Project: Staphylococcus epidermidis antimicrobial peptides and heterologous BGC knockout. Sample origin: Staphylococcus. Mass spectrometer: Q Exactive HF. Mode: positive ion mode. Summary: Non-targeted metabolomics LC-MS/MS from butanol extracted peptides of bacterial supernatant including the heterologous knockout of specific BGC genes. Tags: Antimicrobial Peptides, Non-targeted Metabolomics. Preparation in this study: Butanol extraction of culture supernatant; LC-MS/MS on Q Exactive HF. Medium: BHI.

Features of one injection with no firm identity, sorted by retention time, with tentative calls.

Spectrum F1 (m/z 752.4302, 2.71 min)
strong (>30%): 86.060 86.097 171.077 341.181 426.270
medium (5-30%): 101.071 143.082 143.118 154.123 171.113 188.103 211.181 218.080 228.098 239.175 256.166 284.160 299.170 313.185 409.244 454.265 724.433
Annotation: Ranked ion formulas (unconfirmed): C36H63N3NaO12+ (92% of fragment height). The first would be C36H63N3O12 as [M+Na]+. Assuming C36H63N3NaO12+: main product ions: 454.265 C20H40NO10+, 426.270 C19H40NO9+, 409.244 C19H37O9+, 341.181 C14H29O9+, 299.170 C12H27O8+, 256.166 C12H22N3O3+, 239.175 C13H23N2O2+, 228.098 C9H14N3O4+, 218.080 C10H13NNaO3+, 211.181 C12H23N2O+, 188.103 C7H14N3O3+, 171.113 C8H15N2O2+, 171.077 C7H11N2O3+, 154.123 C9H16NO+, 143.118 C7H15N2O+, 143.082 C6H11N2O2+, 101.071 C4H9N2O+, 86.097 C5H12N+, 86.060 C4H8NO+.

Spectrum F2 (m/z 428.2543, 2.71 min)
strong (>30%): 138.128 [C9H16N+] 285.196 [C18H25N2O+]
medium (5-30%): 140.143 [C9H18N+] 188.143 [C13H18N+] 217.142 331.201 428.250
weak (<5%): 131.854 249.898 263.069 303.345 325.813
Annotation: Ion C24H34N3O4+, likely [M+H]+ of C24H33N3O4; structure open. Likely class: Carboxylic acids and derivatives.

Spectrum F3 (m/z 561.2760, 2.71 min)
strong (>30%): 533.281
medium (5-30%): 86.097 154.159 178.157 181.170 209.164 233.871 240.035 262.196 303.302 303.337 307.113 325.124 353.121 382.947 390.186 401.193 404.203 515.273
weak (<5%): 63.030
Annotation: By mass alone: 154.159 C10H20N+, 86.097 C5H12N+. Possible markers: 86.097 (leucine or isoleucine immonium).

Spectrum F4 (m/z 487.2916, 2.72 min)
strong (>30%): 70.066 [C4H8N+] 132.081 [C9H10N+] 188.144 [C13H18N+] 215.139 [C10H19N2O3+] 229.134 [C14H17N2O+] 245.165 [C15H21N2O+] 273.160 [C16H21N2O2+]
medium (5-30%): 86.097 [C5H12N+] 98.096 [C6H12N+] 105.070 [C8H9+] 120.081 [C8H10N+] 127.086 [C6H11N2O+] 155.082 [C7H11N2O2+] 216.964 216.989 217.170 [C14H21N2+] 257.128 303.332 374.206
weak (<5%): 174.127 301.320 308.238
Annotation: Ion C26H39N4O5+, likely [M+H]+ of C26H38N4O5; structure open. A better scan would help confirm this.

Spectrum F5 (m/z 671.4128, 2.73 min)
strong (>30%): 70.066 [C4H8N+] 120.081 [C8H10N+] 217.133 [C13H17N2O+] 473.276 [C25H37N4O5+]
medium (5-30%): 72.081 [C4H10N+] 98.060 [C5H8NO+] 126.055 [C6H8NO2+] 167.118 [C9H15N2O+] 171.149 [C9H19N2O+] 195.113 [C10H15N2O2+] 245.128 [C14H17N2O2+] 263.139 [C14H19N2O3+] 279.170 342.181 [C19H24N3O3+] 360.192 [C17H24N6O3+•] 376.223 [C18H28N6O3+•]
weak (<5%): 199.144
Annotation: Tentatively CC(C)CC(NC(=O)C(Cc1ccccc1)NC(=O)C1CCCN1C(=O)C1CCCN1C(=O)C(NC(=O)C(N)C(C)C)C(C)C)C(=O)O or a related isomer (C35H54N6O7, [M+H]+). Likely class: Polypeptides.
Ranked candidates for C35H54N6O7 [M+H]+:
  CC(C)CC(NC(=O)C(Cc1ccccc1)NC(=O)C1CCCN1C(=O)C1CCCN1C(=O)C(NC(=O)C(N)C(C)C)C(C)C)C(=O)O, p=61%
  CCC(C)C(NC(=O)C(Cc1ccccc1)NC(=O)C1CCCN1C(=O)C1CCCN1C(=O)C(NC(=O)C(N)C(C)C)C(C)C)C(=O)O (in silico), p=4%
  none of these, p=35%

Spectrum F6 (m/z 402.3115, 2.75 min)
strong (>30%): 178.159 [C12H20N+] 402.312 [precursor]
medium (5-30%): 84.081 [C5H10N+] 85.040 [C3H5N2O+] 86.097 [C5H12N+] 112.076 [C6H10NO+] 113.108 [C6H13N2+] 141.102 [C7H13N2O+] 152.144 [C10H18N+] 197.165 [C11H21N2O+] 225.160 [C12H21N2O2+]
weak (<5%): 67.055 70.066 113.035 [C4H5N2O2+] 169.098 [C8H13N2O2+] 170.105 180.139 219.266 224.899 225.185 [C14H25O2+] 261.161
Annotation: Ion formula probably C24H40N3O2+. This ion alone may not settle the call.

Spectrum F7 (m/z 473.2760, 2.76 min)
strong (>30%): 70.066 [C4H8N+] 174.128 [C12H16N+] 215.139 [C10H19N2O3+] 231.149 [C14H19N2O+]
medium (5-30%): 86.097 [C5H12N+] 91.055 [C7H7+] 98.061 [C5H8NO+] 118.065 [C8H8N+] 120.081 [C8H10N+] 126.055 [C6H8NO2+] 215.117 217.133 243.112 [C14H15N2O2+] 245.128 [C14H17N2O2+] 259.144 [C15H19N2O2+] 263.138 279.170 [C15H23N2O3+] 303.342 360.190 376.222 473.274 [precursor]
weak (<5%): 72.081
Annotation: Ion formula probably C25H37N4O5+.

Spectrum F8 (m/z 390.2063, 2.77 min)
strong (>30%): 121.065 [C8H9O+] 224.143 [C16H18N+] 226.159 [C16H20N+] 242.154 [C16H20NO+] 270.149 [C17H20NO2+] 390.207 [precursor]
medium (5-30%): 91.055 [C7H7+] 93.070 [C7H9+] 103.055 [C8H7+] 119.049 [C8H7O+] 123.044 [C7H7O2+] 130.065 [C9H8N+] 131.068 140.144 [C9H18N+] 147.044 [C9H7O2+] 174.128 [C12H16N+] 188.144 [C13H18N+] 196.112 [C14H14N+] 209.129 277.155 280.202 367.075
Annotation: Ion formula probably C25H28NO3+. A better scan would help confirm this.
